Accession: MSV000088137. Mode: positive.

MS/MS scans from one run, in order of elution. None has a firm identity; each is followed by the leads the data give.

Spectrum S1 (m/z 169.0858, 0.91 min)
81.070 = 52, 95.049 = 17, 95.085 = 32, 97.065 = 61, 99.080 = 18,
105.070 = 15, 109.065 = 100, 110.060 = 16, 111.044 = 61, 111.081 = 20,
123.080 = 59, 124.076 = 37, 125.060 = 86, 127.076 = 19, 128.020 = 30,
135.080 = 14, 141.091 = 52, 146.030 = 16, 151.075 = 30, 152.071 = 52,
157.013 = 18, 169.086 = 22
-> Losses from the precursor: CO to 141.091, CH2O2 to 123.080, C2H4O2 to 109.065, C2H2O3 to 95.085. Low-mass fragments fit 141.091 C8H13O2+, 135.080 C9H11O+, 127.076 C7H11O2+, 125.060 C7H9O2+, 124.076 C7H10NO+, 123.080 C8H11O+, 111.081 C7H11O+, 111.044 C6H7O2+, 110.060 C6H8NO+, 109.065 C7H9O+, 105.070 C8H9+, 99.080 C6H11O+, 97.065 C6H9O+, 95.085 C7H11+, 95.049 C6H7O+, 81.070 C6H9+.

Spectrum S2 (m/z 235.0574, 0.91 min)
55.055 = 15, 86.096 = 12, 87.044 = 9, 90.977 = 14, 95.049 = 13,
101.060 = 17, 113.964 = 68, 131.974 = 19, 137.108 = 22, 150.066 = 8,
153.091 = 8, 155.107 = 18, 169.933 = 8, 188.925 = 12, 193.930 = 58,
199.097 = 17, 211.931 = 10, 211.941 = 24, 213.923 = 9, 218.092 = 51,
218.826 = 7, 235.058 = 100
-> Likely inorganic or metal-containing ion. This scan alone may not settle the call. Confidence 0.78.

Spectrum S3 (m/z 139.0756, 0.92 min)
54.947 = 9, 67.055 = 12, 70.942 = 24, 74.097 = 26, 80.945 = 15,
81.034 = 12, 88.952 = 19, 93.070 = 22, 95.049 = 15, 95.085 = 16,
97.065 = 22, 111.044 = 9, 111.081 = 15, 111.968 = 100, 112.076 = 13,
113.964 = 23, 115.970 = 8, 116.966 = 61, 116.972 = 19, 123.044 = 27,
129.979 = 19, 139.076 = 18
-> Ion formula probably C8H11O2+. Another ion of the same compound would help confirm this. Much of the strong signal is not assigned to this ion.

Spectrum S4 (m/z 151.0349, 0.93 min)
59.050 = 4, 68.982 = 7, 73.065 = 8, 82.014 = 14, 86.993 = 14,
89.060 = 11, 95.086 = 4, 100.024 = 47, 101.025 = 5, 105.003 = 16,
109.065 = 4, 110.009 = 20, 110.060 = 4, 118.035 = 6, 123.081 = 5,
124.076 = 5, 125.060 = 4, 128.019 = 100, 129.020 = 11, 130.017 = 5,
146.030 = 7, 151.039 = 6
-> Probably not a sample metabolite as such: magnesium adduct ion, MgC5H7N2O2+. Confidence 0.79.

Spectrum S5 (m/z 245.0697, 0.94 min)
61.040 = 23, 83.049 = 7 "C5H7O+", 84.081 = 7 "C5H10N+", 86.096 = 19 "C5H12N+", 100.039 = 16 "C4H6NO2+",
100.076 = 10 "C5H10NO+", 109.065 = 11, 116.071 = 9 "C5H10NO2+", 121.065 = 17, 124.087 = 18 "C6H10N3+",
127.050 = 15 "C5H7N2O2+", 146.045 = 24, 182.117 = 8, 182.155 = 7, 199.064 = 100 "C7H11N4OS+",
200.067 = 9, 200.128 = 16, 217.074 = 91 "C7H13N4O2S+", 218.078 = 12, 227.059 = 33,
228.069 = 11, 245.069 = 33 "C8H13N4O3S+ (precursor)"
-> Ion formula probably C8H13N4O3S+. This scan alone may not settle the call. Confidence 0.65.

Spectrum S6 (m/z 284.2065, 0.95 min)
55.055 = 5 "C4H7+", 70.065 = 8, 83.060 = 17, 84.064 = 5, 86.096 = 3,
89.060 = 100 "C4H9O2+", 90.063 = 4, 101.060 = 7 "C5H9O2+", 114.066 = 3, 116.071 = 4,
127.086 = 3, 133.086 = 62 "C6H13O3+", 151.096 = 5 "C6H15O4+", 155.082 = 4, 164.921 = 5,
177.112 = 9, 183.113 = 13, 184.116 = 9, 195.123 = 3, 222.076 = 3,
239.149 = 84 "C10H23O6+", 240.152 = 7
-> Tentatively 3,6,9,12,15-Pentaoxaheptadecan-1-ol, CCOCCOCCOCCOCCOCCO (C12H26O6, [M+NH4]+). Likely class: Organooxygen compounds. Confidence 0.52.
Possible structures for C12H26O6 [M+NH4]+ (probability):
- 3,6,9,12,15-Pentaoxaheptadecan-1-ol, CCOCCOCCOCCOCCOCCO (52%)
- something else (48%)

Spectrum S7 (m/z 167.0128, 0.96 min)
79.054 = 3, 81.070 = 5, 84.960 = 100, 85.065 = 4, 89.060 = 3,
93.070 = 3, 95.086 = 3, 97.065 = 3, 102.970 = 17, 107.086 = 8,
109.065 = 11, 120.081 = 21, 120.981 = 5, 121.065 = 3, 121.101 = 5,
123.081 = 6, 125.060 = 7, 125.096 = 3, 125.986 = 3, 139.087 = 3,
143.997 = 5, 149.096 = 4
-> Probably not a sample metabolite as such: calcium adduct ion, CaC5H7N2O2+. Confidence 0.54.

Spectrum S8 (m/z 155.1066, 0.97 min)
67.055 = 12 "C5H7+", 71.049 = 10 "C4H7O+", 72.937 = 37, 81.070 = 10 "C6H9+", 90.948 = 13,
93.070 = 17 "C7H9+", 95.049 = 24 "C6H7O+", 95.085 = 22 "C7H11+", 97.065 = 35 "C6H9O+", 99.044 = 14 "C5H7O2+",
109.065 = 16 "C7H9O+", 109.101 = 11 "C8H13+", 111.044 = 11 "C6H7O2+", 111.080 = 42 "C7H11O+", 113.964 = 100,
126.956 = 8, 127.075 = 9 "C7H11O2+", 131.951 = 9, 131.974 = 21, 139.075 = 39 "C8H11O2+",
149.961 = 12, 155.107 = 24 "C9H15O2+ (precursor)"
-> Ion C9H15O2+, likely [M+H]+ of C9H14O2; structure open. Confidence 0.96.

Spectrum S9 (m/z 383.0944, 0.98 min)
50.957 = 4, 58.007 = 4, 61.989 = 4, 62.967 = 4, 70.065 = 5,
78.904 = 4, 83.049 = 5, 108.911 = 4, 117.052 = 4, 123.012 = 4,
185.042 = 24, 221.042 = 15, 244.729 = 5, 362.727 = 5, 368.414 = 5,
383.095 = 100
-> Losses from the precursor: C6H10O5 to 221.042. Low-mass fragments fit 83.049 C5H7O+, 70.065 C4H8N+.

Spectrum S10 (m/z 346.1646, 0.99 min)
55.055 = 4 "C4H7+", 84.044 = 2, 85.028 = 12 "C4H5O2+", 86.097 = 2, 97.028 = 3,
101.060 = 8 "C5H9O2+", 119.049 = 2, 127.039 = 3, 145.049 = 4, 151.075 = 100 "C9H11O2+",
167.082 = 5, 169.086 = 3, 183.113 = 3, 185.083 = 2, 186.092 = 9 "C12H12NO+",
246.113 = 13 "C14H16NO3+", 247.116 = 2, 284.129 = 3, 285.136 = 24 "C17H19NO3+•", 286.139 = 8,
316.028 = 2, 346.165 = 84 "C19H24NO5+ (precursor)"
-> Ion formula probably C19H24NO5+. Confidence 0.61.

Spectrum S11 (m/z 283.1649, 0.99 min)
55.055 = 3 "C4H7+", 83.060 = 13 "C4H7N2+", 84.064 = 1, 89.060 = 2, 101.060 = 6 "C5H9O2+",
133.086 = 2, 183.113 = 18 "C9H15N2O2+", 184.116 = 2, 239.149 = 3, 283.165 = 100 "C14H23N2O4+ (precursor)"
-> Ion formula probably C14H23N2O4+. Confidence 0.62.
Possible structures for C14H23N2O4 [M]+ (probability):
- Cc1n(CCCCC(=O)O)cc[n+]1CCCCC(=O)O (in silico) (16%)
- something else (84%)

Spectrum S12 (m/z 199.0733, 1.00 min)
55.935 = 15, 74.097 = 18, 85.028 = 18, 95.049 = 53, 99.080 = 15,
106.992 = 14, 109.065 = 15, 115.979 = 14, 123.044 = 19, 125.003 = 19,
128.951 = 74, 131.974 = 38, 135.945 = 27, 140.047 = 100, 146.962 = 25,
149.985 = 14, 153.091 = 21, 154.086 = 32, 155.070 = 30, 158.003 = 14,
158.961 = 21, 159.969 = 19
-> Probably not a sample metabolite as such: calcium adduct ion, CaC5H16N2O2Na+. This scan alone may not settle the call. Confidence 0.72.

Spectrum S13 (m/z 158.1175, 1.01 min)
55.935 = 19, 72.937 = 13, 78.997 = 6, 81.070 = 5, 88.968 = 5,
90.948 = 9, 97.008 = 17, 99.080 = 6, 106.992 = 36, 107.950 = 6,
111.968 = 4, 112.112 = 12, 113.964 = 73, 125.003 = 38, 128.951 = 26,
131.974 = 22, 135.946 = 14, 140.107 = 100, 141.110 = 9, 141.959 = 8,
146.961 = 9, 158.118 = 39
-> Ion formula C8H16NO2+; adduct and structure open. Much of the strong signal is not assigned to this ion.

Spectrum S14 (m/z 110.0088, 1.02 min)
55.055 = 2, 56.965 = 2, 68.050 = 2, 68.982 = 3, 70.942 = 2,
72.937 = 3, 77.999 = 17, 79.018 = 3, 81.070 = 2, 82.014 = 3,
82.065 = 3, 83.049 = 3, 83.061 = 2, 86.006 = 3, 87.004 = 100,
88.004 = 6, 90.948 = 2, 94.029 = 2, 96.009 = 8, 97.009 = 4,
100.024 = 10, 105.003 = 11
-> Probably not a sample metabolite as such: magnesium adduct ion, MgC3H4NO2+. Confidence 0.94.

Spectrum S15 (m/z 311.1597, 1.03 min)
55.055 = 8 "C4H7+", 59.050 = 2, 74.097 = 1, 83.049 = 3 "C5H7O+", 93.044 = 1,
101.060 = 20 "C5H9O2+", 102.063 = 1, 111.055 = 37 "C5H7N2O+", 112.059 = 2, 112.087 = 1,
118.086 = 2, 145.191 = 1, 151.086 = 1, 193.097 = 2, 211.108 = 59 "C10H15N2O3+",
212.112 = 5, 244.987 = 1, 248.900 = 1, 266.186 = 1, 284.886 = 1,
295.164 = 1, 311.160 = 100 "C15H23N2O5+ (precursor)"
-> Ion formula probably C15H23N2O5+. This scan alone may not settle the call. Confidence 0.72.

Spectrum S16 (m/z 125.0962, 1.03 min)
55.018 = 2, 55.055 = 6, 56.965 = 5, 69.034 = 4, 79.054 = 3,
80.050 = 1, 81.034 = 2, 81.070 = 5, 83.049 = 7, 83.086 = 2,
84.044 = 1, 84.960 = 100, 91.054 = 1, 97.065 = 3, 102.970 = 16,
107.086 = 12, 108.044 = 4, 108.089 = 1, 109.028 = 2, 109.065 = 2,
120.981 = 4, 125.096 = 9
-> Ion C8H13O+, likely [M+H]+ of C8H12O; structure open. Much of the strong signal is not assigned to this ion.

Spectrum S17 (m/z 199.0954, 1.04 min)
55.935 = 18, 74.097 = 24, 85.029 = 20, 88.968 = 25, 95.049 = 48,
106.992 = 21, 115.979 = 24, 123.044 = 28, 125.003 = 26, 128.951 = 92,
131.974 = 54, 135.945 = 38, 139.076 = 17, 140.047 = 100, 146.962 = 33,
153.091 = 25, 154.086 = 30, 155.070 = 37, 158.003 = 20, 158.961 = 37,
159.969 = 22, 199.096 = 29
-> Ion C10H15O4+, likely [M+H]+ of C10H14O4; structure open. Much of the strong signal is not assigned to this ion.

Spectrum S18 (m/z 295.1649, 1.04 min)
55.055 = 20 "C4H7+", 70.065 = 4 "C4H8N+", 83.049 = 8 "C5H7O+", 86.096 = 59 "C5H12N+", 87.100 = 4,
94.897 = 4, 101.060 = 39 "C5H9O2+", 120.081 = 14 "C8H10N+", 130.066 = 4 "C9H8N+", 134.041 = 4,
149.107 = 18 "C9H13N2+", 150.111 = 4, 164.045 = 5, 164.093 = 18, 177.102 = 33 "C10H13N2O+",
182.081 = 6 "C9H12NO3+", 195.113 = 17 "C10H15N2O2+", 197.038 = 5, 198.095 = 3, 201.978 = 4,
292.075 = 3, 295.165 = 100 "C15H23N2O4+ (precursor)"
-> Likely Ile-Tyr, CCC(C)C(N)C(=O)NC(Cc1ccc(O)cc1)C(=O)O or a close isomer (C15H22N2O4, [M+H]+). Likely class: Carboxylic acids and derivatives. Confidence 0.72.
Possible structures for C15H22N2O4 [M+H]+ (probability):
- H-Leu-Tyr-OH, CC(C)CC(N)C(=O)NC(Cc1ccc(O)cc1)C(=O)O (17%)
- Ile-Tyr, CCC(C)C(N)C(=O)NC(Cc1ccc(O)cc1)C(=O)O (10%)
- something else (73%)

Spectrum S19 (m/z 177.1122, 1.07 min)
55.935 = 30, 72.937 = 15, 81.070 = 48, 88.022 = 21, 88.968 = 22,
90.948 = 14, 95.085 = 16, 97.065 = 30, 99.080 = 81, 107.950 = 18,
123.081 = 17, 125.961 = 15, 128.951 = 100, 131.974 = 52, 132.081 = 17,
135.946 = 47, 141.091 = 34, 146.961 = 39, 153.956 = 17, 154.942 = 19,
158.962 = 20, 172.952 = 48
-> Ion C8H17O4+, likely [M+H]+ of C8H16O4; structure open. Much of the strong signal is not assigned to this ion.

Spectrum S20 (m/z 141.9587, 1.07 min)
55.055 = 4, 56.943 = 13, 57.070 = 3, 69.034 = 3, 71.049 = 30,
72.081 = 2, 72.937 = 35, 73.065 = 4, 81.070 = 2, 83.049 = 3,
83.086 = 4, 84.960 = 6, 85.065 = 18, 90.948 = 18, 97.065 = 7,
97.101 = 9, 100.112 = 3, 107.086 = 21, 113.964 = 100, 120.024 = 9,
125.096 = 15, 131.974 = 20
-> Probably not a sample metabolite as such: iron adduct ion, FeC3H4NO2+. Confidence 0.97.

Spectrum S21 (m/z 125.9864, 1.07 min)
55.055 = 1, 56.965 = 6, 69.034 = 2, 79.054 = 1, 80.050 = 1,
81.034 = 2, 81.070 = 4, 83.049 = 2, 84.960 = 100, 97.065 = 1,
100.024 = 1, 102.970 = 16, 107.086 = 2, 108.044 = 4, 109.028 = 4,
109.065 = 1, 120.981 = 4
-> Probably not a sample metabolite as such: calcium adduct ion, CaC3H4NO2+. Confidence 0.65.

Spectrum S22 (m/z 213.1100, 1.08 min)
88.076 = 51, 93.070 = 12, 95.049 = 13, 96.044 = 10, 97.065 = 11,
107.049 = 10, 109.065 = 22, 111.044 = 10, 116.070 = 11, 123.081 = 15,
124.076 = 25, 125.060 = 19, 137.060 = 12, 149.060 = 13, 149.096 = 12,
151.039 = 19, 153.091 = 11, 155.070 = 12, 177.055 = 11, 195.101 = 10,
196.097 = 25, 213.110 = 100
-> Ion formula probably C9H18NaO4+. The call may need more than this one scan.
